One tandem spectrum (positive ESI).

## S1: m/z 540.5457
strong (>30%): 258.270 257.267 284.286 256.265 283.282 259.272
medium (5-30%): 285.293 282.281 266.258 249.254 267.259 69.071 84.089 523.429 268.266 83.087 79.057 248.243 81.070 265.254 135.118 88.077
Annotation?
Low-mass fragments fit 135.118 C10H15+, 88.077 C4H10NO+, 83.087 C6H11+, 81.070 C6H9+, 69.071 C5H9+. It comes off at 8.8 min.

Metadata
Acquired on: TripleTOF 5600
Run type: pooled QC
Method: positive mode, TripleTOF 5600
Study: Nitrogen deposition soil samples
MassIVE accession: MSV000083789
